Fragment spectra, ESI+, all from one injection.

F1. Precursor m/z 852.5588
[155.0135,12%]  [313.2729,100%] [C19H37O3+]  [317.0651,8%]  [537.2857,22%] [C25H46O10P+]  [555.2885,42%]  [555.3144,22%]  [555.3405,8%]  [573.2758,14%]  [573.2968,25%]  [592.5768,11%]  [682.3664,18%]
Result: Tentative composition C43H83NO13P+. It comes off at 505 s.

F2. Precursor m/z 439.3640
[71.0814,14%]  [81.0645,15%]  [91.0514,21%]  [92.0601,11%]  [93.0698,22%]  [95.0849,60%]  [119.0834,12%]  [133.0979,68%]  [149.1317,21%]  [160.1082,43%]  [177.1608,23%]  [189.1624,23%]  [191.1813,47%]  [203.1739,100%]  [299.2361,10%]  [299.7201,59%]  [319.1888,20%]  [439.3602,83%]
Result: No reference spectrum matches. Candidate ion formulas, none certain: C24H47N4O3+, score 0.13. By mass alone: 93.0698 C7H9+. It comes off at 506 s.

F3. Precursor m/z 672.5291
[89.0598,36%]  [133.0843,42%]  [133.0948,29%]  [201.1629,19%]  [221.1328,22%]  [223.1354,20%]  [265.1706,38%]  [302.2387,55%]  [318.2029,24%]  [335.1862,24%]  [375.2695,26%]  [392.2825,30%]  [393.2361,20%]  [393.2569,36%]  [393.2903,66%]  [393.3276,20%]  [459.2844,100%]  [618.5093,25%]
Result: Tentative composition C34H74NO11+. This scan alone may not settle the call. It comes off at 506 s.

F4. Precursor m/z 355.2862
[67.0553,12%] [C5H7+]  [69.0700,12%] [C5H9+]  [79.0547,8%] [C6H7+]  [81.0706,17%] [C6H9+]  [83.0869,9%] [C6H11+]  [91.0560,8%]  [93.0710,14%] [C7H9+]  [95.0859,19%] [C7H11+]  [109.1019,12%] [C8H13+]  [119.0831,9%]  [121.1026,10%] [C9H13+]  [133.1024,10%] [C10H13+]  [161.1392,10%]  [245.2263,17%] [C18H29+]  [263.2345,23%]  [266.9910,12%]  [337.2754,10%] [C21H37O3+]  [355.2828,100%] [precursor]
Result: The ion is C21H39O4+. It comes off at 506 s.

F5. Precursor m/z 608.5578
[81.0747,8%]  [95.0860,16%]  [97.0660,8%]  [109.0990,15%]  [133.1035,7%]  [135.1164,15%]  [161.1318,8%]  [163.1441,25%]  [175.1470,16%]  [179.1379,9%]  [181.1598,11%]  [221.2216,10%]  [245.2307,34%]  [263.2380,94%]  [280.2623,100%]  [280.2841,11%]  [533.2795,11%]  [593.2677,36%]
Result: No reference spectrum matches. No formula scored well. By mass alone: 97.0660 C6H9O+, 95.0860 C7H11+. It comes off at 508 s.

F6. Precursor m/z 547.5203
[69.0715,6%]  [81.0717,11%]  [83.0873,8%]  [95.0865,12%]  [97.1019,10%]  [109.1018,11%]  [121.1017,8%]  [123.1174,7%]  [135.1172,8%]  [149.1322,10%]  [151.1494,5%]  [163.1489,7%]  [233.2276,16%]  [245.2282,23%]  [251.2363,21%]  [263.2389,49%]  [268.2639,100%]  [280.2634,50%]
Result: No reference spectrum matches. Candidate ion formulas, none certain: C35H67N2O2+, score 0.59. Under C35H67N2O2+: fragment formulas: 280.2634 C18H34NO+, 268.2639 C17H34NO+, 263.2389 C18H31O+, 251.2363 C17H31O+, 245.2282 C18H29+, 233.2276 C17H29+, 163.1489 C12H19+, 151.1494 C11H19+, 149.1322 C11H17+, 135.1172 C10H15+, 123.1174 C9H15+, 121.1017 C9H13+, 109.1018 C8H13+, 97.1019 C7H13+, 95.0865 C7H11+. It comes off at 508 s.

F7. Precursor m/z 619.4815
[83.0896,14%]  [97.1002,24%] [C7H13+]  [109.1022,33%] [C8H13+]  [303.2552,16%] [C17H35O4+]  [340.2255,14%]  [340.3199,30%]  [340.3945,31%]  [345.3633,14%]  [361.3455,55%]  [385.3855,20%]  [395.3919,25%] [C26H51O2+]  [403.3847,28%]  [421.4058,100%] [C28H53O2+]  [439.4156,52%] [C28H55O3+]  [457.4124,24%]  [601.4171,12%]  [601.4679,12%] [C34H65O8+]  [619.4751,44%] [precursor]
Result: Tentative composition C34H67O9+. It comes off at 508 s.
Candidates for C34H66O9 [M+H]+, with the chance of each: 1-(O-glucopyranosyl)-3-keto-(1,25R,27R)-octacosanetriol, CC(O)CC(O)CCCCCCCCCCCCCCCCCCCCCC(=O)CCOC1OC(CO)C(O)C(O)C1O, p=0.29; CC(O)CC(=O)CCCCCCCCCCCCCCCCCCCCCC(O)CCOC1OC(CO)C(O)C(O)C1O, p=0.05; CC(=O)CC(O)CCCCCCCCCCCCCCCCCCCCCC(O)CCOC1OC(CO)C(O)C(O)C1O, p=0.03; none of these, p=0.63

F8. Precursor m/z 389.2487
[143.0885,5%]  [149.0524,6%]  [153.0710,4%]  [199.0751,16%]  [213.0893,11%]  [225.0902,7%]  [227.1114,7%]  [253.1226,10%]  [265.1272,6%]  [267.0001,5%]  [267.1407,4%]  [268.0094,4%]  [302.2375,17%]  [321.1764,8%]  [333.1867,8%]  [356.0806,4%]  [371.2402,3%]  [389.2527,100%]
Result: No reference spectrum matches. Candidate ion formulas, none certain: C19H37N2O4S+, score 0.11. Mass differences fit H2O to 371.2402, C4H8 to 333.1867. It comes off at 509 s.

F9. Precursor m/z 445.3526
[69.0724,9%]  [81.0708,12%] [C6H9+]  [83.0848,9%] [C6H11+]  [93.0686,11%]  [95.0865,16%] [C7H11+]  [97.1047,14%]  [107.0868,9%] [C8H11+]  [109.0991,8%]  [121.1017,12%] [C9H13+]  [161.1341,10%]  [307.2981,14%] [C21H39O+]  [317.2752,9%]  [335.2942,12%] [C22H39O2+]  [353.3054,20%] [C22H41O3+]  [392.3588,11%]  [409.3219,80%]  [409.3458,8%]  [427.3405,100%] [C25H47O5+]
Result: Tentatively the lipid MG 22:1;O2 (C25H48O6, [M+H]+). This scan alone may not settle the call. It comes off at 510 s.

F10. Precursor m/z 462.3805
[81.0713,4%] [C6H9+]  [95.0852,5%] [C7H11+]  [121.1015,4%] [C9H13+]  [135.1175,5%] [C10H15+]  [289.2882,4%]  [317.2838,6%] [C22H37O+]  [335.2954,12%] [C22H39O2+]  [353.3072,21%] [C22H41O3+]  [371.3191,4%]  [409.3313,61%] [C25H45O4+]  [427.3404,100%] [C25H47O5+]
Result: Probably MG 22:1;O2, C25H48O6, as [M+NH4]+. It comes off at 510 s.

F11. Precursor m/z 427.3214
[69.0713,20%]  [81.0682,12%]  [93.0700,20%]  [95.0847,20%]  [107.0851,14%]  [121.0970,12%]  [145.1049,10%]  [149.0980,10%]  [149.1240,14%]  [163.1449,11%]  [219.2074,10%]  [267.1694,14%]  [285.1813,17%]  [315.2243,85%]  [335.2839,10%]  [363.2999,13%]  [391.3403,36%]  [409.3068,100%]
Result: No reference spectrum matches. No formula scored well. By mass alone: 93.0700 C7H9+, 69.0713 C5H9+. It comes off at 511 s.

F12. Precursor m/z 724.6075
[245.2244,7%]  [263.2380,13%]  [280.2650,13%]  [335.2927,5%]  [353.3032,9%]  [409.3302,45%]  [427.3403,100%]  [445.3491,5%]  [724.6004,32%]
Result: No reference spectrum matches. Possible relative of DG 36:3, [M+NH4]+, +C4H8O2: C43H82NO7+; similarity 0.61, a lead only. Candidate ion formulas, none certain: C43H82NO7+, score 0.73. Top candidate: [M+H]+ of C43H81NO7. Under C43H82NO7+: main product ions: 445.3491 C25H49O6+, 427.3403 C25H47O5+, 409.3302 C25H45O4+, 353.3032 C22H41O3+, 335.2927 C22H39O2+, 280.2650 C18H34NO+, 263.2380 C18H31O+. It comes off at 511 s.

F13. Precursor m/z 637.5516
[69.0713,28%] [C5H9+]  [81.0713,47%] [C6H9+]  [85.0648,30%] [C5H9O+]  [95.0864,55%] [C7H11+]  [97.0646,28%] [C6H9O+]  [107.0835,22%]  [121.1012,40%] [C9H13+]  [123.1170,25%] [C9H15+]  [135.1170,92%] [C10H15+]  [147.1152,61%]  [153.1274,61%] [C10H17O+]  [165.1264,55%] [C11H17O+]  [183.1371,100%] [C11H19O2+]  [199.1324,48%] [C11H19O3+]  [200.1616,89%]  [216.1586,66%] [C11H22NO3+]  [358.2900,29%]  [422.4148,28%]
Result: Tentative composition C38H73N2O5+. This scan alone may not settle the call. It comes off at 512 s.

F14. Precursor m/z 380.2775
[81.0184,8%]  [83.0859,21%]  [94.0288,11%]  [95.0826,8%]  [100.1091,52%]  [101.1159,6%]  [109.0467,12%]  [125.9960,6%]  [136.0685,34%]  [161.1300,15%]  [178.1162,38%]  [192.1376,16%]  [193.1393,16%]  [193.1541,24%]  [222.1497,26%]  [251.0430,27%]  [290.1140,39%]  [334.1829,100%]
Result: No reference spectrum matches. No formula scored well. By mass alone: 83.0859 C6H11+. It comes off at 513 s.

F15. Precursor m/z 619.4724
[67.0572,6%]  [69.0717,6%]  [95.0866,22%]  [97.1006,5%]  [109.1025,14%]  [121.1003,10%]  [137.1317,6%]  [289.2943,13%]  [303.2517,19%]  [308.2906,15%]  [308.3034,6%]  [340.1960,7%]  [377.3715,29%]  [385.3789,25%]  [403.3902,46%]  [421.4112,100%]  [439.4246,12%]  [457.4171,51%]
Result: Tentative composition C34H67O9+. This scan alone may not settle the call. It comes off at 513 s.

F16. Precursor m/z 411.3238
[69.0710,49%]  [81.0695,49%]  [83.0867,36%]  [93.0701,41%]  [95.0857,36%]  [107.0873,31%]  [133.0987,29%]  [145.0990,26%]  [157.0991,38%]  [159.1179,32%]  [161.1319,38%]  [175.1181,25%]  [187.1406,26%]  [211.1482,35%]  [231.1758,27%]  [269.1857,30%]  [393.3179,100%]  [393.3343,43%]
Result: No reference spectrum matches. No formula scored well. By mass alone: 159.1179 C12H15+, 95.0857 C7H11+, 93.0701 C7H9+, 83.0867 C6H11+, 69.0710 C5H9+. It comes off at 515 s.

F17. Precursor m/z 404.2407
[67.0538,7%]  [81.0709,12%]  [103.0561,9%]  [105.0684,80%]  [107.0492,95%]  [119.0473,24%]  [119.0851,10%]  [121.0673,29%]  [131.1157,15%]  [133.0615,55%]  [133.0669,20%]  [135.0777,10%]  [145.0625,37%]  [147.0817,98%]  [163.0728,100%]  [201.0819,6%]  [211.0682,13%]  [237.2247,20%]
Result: The ion is C23H34NO5+. This scan alone may not settle the call. Some main peaks are unassigned, so the spectrum may be mixed. It comes off at 515 s.

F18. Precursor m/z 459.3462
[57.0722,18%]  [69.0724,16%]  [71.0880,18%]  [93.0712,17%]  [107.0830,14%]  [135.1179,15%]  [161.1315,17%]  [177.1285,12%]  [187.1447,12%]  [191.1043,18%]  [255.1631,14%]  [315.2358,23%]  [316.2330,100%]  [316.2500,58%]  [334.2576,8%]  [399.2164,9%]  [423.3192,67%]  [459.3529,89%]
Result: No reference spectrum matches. No formula scored well. By mass alone: 135.1179 C10H15+, 93.0712 C7H9+. It comes off at 515 s.

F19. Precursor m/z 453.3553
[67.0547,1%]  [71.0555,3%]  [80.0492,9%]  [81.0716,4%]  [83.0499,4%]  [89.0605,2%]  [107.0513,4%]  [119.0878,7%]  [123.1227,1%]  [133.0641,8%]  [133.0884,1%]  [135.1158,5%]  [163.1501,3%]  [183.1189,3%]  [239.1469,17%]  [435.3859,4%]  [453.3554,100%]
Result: The ion is C25H50NaO5+. Another ion of the same compound would help confirm this. It comes off at 516 s.

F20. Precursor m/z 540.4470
[45.0382,6%]  [89.0599,29%]  [133.0869,36%]  [177.1111,15%]  [239.1432,7%]  [251.1900,5%]  [283.1647,10%]  [309.1891,4%]  [327.2017,93%] [C14H31O8+]  [523.4195,22%] [C28H59O8+]  [523.4449,13%]  [540.4431,100%] [precursor]
Result: C28H62NO8+; most likely C28H58O8 as [M+NH4]+. No structure assigned. It comes off at 516 s.
Candidates for C28H58O8 [M+NH4]+, with the chance of each: CCCCCCCCCCCCCCOCCOCCOCCOCCOCCOCCOCCO, p=0.26; CCCCCCCCCCCCC(C)OCCOCCOCCOCCOCCOCCOCCO (in silico), p=0.06; none of these, p=0.68

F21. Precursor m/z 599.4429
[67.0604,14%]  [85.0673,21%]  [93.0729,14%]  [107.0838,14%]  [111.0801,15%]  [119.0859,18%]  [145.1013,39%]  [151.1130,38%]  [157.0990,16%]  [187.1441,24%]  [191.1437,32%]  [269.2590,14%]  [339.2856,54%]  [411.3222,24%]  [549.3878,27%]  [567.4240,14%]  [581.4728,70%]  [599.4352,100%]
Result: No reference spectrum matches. No formula scored well. By mass alone: 151.1130 C10H15O+, 145.1013 C11H13+, 119.0859 C9H11+. It comes off at 516 s.

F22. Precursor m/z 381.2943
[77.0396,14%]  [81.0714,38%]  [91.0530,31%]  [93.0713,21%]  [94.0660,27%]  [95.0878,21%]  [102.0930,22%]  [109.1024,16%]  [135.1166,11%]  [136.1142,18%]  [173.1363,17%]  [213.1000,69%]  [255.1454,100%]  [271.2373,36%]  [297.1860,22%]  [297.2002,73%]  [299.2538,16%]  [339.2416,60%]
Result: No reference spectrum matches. No formula scored well. By mass alone: 109.1024 C8H13+, 94.0660 C6H8N+, 93.0713 C7H9+, 77.0396 C6H5+. It comes off at 516 s.

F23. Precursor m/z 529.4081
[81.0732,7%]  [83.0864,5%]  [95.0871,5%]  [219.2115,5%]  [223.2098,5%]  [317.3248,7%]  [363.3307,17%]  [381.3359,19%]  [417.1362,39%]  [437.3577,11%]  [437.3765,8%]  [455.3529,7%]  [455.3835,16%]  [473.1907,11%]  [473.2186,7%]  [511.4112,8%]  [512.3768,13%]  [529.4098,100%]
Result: Tentative composition C30H57O7+. This scan alone may not settle the call. It comes off at 516 s.

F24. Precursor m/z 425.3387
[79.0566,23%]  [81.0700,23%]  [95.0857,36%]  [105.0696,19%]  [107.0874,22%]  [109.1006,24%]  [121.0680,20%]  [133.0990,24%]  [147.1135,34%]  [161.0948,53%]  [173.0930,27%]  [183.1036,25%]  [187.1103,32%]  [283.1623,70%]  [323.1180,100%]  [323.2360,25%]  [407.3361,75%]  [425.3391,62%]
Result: Tentative composition C29H45O2+. This scan alone may not settle the call. It comes off at 517 s.

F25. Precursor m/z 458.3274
[67.0557,5%]  [69.0708,12%] [C5H9+]  [81.0710,12%] [C6H9+]  [91.0585,9%]  [95.0864,6%] [C7H11+]  [107.0854,4%] [C8H11+]  [110.1072,4%]  [123.1156,5%]  [135.0813,10%] [C9H11O+]  [145.1079,8%]  [149.1363,32%]  [315.1805,30%]  [315.2317,100%] [C21H31O2+]  [333.2465,31%]  [387.3310,8%]  [405.3046,13%]  [440.4153,13%]  [441.3413,27%]
Result: The ion is C28H44NO4+. This scan alone may not settle the call. It comes off at 518 s.

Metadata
Acquired on: TripleTOF 5600
Run details: method: positive mode, TripleTOF 5600; run type: pooled QC
Data set: Nitrogen deposition soil samples
Keywords: untargeted soil metabolomics
MassIVE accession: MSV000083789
